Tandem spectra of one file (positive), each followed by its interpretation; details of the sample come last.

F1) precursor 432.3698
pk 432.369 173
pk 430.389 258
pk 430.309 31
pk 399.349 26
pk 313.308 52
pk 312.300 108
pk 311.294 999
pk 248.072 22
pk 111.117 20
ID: Formula candidates: C24H50NO5+ (score 0.51, explains 58%). Top candidate: [M+NH4]+ of C24H46O5. If C24H50NO5+: peaks explained: 313.308 C20H41O2+, 311.294 C20H39O2+. RT = 6.5 min

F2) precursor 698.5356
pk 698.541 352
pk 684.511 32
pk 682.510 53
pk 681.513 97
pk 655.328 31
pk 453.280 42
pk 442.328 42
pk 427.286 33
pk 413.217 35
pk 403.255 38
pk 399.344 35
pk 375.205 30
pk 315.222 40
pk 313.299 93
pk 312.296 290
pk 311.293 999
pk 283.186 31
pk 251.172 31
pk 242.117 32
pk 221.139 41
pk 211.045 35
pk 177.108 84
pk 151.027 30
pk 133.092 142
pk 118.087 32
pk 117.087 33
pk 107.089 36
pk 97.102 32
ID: Tentative composition C36H76NO11+. A better scan would help confirm this. (p = 0.74). RT = 8.0 min.
Annotated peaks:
  m/z 221.139 C10H21O5+
  m/z 311.293 C20H39O2+
  m/z 681.513 C36H73O11+ (NH3 lost)
  m/z 682.510 C35H72NO11+ (CH4 lost)
  m/z 698.541 precursor
Structure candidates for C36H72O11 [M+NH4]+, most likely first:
  33% CCCCCCCCCCCCCCCCCC(=O)OCCOCCOCCOCCOCCOCCOCCOCCOCCO
  67% not listed

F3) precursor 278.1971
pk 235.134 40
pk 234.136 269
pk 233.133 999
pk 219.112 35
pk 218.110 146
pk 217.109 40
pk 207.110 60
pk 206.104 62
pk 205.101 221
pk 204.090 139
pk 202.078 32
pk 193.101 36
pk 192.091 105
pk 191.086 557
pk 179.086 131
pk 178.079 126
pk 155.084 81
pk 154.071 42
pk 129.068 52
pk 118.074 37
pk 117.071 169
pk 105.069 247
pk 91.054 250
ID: Unknown. RT = 4.2 min

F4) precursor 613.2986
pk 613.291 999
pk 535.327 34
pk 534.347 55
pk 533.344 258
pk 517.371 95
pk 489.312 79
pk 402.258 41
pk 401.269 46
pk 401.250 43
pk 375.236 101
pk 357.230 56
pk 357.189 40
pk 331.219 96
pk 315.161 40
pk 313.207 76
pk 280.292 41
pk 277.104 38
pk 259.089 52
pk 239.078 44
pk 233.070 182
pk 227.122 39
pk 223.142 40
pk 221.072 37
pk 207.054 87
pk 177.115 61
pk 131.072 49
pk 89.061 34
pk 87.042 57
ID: Neutral losses: SO3 to 533.344. By mass alone: 89.061 C4H9O2+. RT = 6.2 min

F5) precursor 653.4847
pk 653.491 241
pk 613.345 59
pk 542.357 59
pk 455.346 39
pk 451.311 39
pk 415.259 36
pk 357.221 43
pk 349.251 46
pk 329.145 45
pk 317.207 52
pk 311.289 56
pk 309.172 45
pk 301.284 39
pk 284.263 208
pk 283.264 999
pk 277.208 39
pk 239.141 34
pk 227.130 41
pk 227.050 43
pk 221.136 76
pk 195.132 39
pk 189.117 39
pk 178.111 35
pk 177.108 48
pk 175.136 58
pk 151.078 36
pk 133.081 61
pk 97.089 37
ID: Tentatively CCCCCCCCCCCCCCCC(=O)OCCOCCOCCOCCOCCOCCOCCOCCOCCO or a related isomer (C34H68O11, [M+H]+). A better scan would help confirm this. (p = 0.58). RT = 7.4 min.
Annotated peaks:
  m/z 283.264 C18H35O2+
  m/z 329.145 C12H25O10+
  m/z 349.251 C25H33O+
Structure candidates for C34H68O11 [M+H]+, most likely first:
  58% CCCCCCCCCCCCCCCC(=O)OCCOCCOCCOCCOCCOCCOCCOCCOCCO
  42% not listed

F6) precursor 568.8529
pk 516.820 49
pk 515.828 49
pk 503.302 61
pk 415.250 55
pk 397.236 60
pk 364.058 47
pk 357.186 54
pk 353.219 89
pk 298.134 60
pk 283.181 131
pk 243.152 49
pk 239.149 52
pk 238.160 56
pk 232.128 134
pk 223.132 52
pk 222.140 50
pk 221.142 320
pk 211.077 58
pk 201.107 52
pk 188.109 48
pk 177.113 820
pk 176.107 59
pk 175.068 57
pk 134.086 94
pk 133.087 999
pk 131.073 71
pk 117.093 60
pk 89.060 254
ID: By mass alone: 133.087 C6H13O3+, 89.060 C4H9O2+. RT = 3.7 min

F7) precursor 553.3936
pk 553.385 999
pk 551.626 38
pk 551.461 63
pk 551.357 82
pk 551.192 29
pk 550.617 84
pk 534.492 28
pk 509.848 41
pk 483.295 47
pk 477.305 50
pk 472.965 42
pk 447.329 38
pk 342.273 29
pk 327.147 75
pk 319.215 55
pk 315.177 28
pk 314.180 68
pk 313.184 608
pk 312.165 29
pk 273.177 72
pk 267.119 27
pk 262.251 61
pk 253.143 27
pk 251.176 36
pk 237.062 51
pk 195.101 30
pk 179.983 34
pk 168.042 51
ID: Tentatively CCCCCCCCCCCCOC(=O)CCSCCC(=O)OCCCCCCC(O)CCCCC or a related isomer (C30H58O5S, [M+Na]+). Another ion of the same compound would help confirm this. (p = 0.59). RT = 8.9 min.
Annotated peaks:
  m/z 195.101 C11H15O3+
  m/z 253.143 C14H21O4+
  m/z 313.184 C17H29O3S+
  m/z 553.385 precursor

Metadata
Source: Homo sapiens
Mass spectrometer: maXis
Preparation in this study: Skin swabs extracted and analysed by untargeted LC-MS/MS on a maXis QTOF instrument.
Clinical group: healthy
Material: skin swab
Data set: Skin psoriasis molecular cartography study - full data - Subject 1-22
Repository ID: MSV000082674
